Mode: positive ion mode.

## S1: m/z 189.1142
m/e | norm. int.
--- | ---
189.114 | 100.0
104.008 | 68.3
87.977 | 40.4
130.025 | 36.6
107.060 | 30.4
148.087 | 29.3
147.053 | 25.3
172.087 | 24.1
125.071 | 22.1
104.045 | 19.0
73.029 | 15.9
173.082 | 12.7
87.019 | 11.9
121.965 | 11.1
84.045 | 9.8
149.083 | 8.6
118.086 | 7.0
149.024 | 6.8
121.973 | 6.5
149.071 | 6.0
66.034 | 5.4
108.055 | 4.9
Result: Best ion formula, uncertain: C10H13N4+. Some main peaks are unassigned, so the spectrum may be mixed. Elutes at 5.3 min.

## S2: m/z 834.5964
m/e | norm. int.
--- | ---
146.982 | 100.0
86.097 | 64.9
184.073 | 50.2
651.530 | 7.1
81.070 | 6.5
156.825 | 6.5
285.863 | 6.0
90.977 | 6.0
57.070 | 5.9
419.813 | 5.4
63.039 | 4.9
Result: Best ion formula, uncertain: C46H86NNaO8P+. Confidence 0.63. Elutes at 5.3 min.
Assigned peaks: 57.070 C4H9+; 81.070 C6H9+; 86.097 C5H12N+; 146.982 C2H5NaO4P+

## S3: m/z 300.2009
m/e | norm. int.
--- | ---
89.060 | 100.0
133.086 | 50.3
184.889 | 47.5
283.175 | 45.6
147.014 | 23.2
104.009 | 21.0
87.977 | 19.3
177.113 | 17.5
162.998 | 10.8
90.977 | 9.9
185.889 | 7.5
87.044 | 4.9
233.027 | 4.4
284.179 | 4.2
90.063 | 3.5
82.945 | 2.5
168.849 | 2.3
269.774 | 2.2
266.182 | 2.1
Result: [M+NH4]+ of C12H26O7; probably Hexaethylene glycol, OCCOCCOCCOCCOCCOCCO or a near isomer. Confidence 0.87. Elutes at 5.4 min.
Assigned peaks: 87.044 C4H7O2+; 89.060 C4H9O2+; 133.086 C6H13O3+ (C6H17NO4 lost); 283.175 C12H27O7+ (NH3 lost)
Chance of each structure for C12H26O7 [M+NH4]+: Hexaethylene glycol, OCCOCCOCCOCCOCCOCCO: 47%; something else: 53%

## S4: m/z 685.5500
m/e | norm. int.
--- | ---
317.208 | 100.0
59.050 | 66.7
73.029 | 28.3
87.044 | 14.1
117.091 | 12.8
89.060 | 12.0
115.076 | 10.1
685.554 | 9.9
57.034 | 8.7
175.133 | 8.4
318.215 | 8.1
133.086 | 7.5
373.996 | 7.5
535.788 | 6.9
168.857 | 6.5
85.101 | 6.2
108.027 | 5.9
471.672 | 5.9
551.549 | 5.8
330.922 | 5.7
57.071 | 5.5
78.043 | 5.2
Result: Best ion formula, uncertain: C45H74NaO3+. Another ion of the same compound would help confirm this. Confidence 0.51. Elutes at 5.6 min.
Assigned peaks: 57.034 C3H5O+; 57.071 C4H9+; 59.050 C3H7O+; 73.029 C3H5O2+; 85.101 C6H13+; 87.044 C4H7O2+; 115.076 C6H11O2+; 117.091 C6H13O2+; 175.133 C9H19O3+; 317.208 C18H30NaO3+; 685.554 precursor

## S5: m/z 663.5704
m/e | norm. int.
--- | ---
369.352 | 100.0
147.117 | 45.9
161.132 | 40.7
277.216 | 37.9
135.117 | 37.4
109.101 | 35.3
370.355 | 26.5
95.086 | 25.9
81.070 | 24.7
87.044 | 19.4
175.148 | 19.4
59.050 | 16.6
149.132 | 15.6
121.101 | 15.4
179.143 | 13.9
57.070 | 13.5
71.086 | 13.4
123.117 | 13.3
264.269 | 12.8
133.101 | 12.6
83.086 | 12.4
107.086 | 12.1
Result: Tentatively CCCc1oc(CCCCCCCCC(=O)OC2CCC3(C)C(=CCC4C3CCC3(C)C(C(C)CCCC(C)C)CCC43)C2)c(C)c1C or a related isomer (C45H74O3, [M+H]+). Class: Steroids and steroid derivatives. Confidence 0.52. Elutes at 6.0 min.
Assigned peaks: 57.070 C4H9+; 59.050 C3H7O+; 71.086 C5H11+; 81.070 C6H9+; 83.086 C6H11+; 87.044 C4H7O2+; 95.086 C7H11+; 107.086 C8H11+; 109.101 C8H13+; 121.101 C9H13+; 123.117 C9H15+; 133.101 C10H13+; 135.117 C10H15+; 147.117 C11H15+; 149.132 C11H17+; 161.132 C12H17+; 175.148 C13H19+; 179.143 C12H19O+; 277.216 C18H29O2+; 369.352 C27H45+

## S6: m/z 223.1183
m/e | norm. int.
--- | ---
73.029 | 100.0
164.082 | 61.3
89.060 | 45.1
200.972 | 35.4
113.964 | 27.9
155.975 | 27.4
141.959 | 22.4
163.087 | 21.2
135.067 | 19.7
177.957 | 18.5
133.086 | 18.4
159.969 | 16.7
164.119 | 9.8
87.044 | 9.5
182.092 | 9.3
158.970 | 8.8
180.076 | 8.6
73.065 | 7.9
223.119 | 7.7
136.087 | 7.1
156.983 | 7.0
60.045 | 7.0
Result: [M+H]+ of C9H18O6; best candidate, uncertain: 2-[2-[2-(2-hydroxyethoxy)ethoxy]ethoxy]ethyl formate, O=COCCOCCOCCOCCO. Some main peaks are unassigned, so the spectrum may be mixed. Elutes at 6.1 min.

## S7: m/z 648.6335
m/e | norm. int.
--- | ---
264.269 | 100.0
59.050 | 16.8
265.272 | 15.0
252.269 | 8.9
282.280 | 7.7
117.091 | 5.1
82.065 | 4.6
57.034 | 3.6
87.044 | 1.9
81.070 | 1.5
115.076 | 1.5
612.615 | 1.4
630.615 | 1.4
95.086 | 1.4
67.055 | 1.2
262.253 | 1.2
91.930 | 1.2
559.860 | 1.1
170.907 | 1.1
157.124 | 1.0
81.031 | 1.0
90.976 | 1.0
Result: A weak lead: Cer 42:2;O2, C42H81NO3, [M+H]+. Confidence 0.59. Elutes at 6.5 min.
Assigned peaks: 59.050 C3H7O+; 82.065 C5H8N+; 117.091 C6H13O2+; 252.269 C17H34N+; 264.269 C18H34N+; 282.280 C18H36NO+

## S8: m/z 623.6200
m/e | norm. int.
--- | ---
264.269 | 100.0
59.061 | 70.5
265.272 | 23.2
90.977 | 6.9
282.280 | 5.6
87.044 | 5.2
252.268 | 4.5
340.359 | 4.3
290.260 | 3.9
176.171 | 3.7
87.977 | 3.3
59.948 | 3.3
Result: Fragments with one fitting formula: 87.044 C4H7O2+, 59.061 C2H7N2+. No formula scored well. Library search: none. Elutes at 6.6 min.

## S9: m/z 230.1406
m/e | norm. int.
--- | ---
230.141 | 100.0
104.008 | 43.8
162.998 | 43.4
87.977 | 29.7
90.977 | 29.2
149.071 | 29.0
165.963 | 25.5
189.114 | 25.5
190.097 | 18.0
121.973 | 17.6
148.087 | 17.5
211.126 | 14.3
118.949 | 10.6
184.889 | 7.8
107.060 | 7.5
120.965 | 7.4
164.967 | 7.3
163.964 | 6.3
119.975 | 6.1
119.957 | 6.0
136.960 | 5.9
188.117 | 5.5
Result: Best ion formula, uncertain: C12H16N5+. The call may need more than this one scan. Some main peaks are unassigned, so the spectrum may be mixed. Elutes at 6.7 min.

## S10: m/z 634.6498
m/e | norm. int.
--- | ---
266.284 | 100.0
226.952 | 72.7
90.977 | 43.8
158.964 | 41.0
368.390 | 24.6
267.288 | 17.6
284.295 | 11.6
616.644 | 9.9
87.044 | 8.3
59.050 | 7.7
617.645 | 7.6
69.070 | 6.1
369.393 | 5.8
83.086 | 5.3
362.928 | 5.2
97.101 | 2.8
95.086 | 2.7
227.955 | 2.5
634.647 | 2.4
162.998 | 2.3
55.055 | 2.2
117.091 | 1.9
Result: Ion formula C42H84NO2+; adduct and structure open. Some main peaks are unassigned, so the spectrum may be mixed. Elutes at 7.4 min.

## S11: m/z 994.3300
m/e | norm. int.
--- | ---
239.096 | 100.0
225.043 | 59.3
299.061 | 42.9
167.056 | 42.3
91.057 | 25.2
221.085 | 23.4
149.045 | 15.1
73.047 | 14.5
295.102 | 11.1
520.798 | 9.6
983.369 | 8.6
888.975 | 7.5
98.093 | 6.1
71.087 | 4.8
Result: Reads as siloxane background ion. Confidence 0.95. Elutes at 7.6 min.

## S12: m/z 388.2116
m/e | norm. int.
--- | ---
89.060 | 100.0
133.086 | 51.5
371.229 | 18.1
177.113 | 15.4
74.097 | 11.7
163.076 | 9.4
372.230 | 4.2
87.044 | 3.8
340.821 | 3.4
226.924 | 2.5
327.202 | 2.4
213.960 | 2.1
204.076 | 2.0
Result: Best ion formula, uncertain: C22H30NO5+. Confidence 0.64. Elutes at 8.4 min.
Assigned peaks: 163.076 C10H11O2+

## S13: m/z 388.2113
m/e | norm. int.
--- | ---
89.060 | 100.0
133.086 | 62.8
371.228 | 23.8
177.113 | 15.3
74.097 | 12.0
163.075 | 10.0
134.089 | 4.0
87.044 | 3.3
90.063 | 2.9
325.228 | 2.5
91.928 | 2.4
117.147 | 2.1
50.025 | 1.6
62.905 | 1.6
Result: Best ion formula, uncertain: C22H30NO5+. Confidence 0.64. Elutes at 9.0 min.
Assigned peaks: 74.097 C4H12N+; 163.075 C10H11O2+

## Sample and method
Acquired on: Q Exactive
Run type: blank
Method: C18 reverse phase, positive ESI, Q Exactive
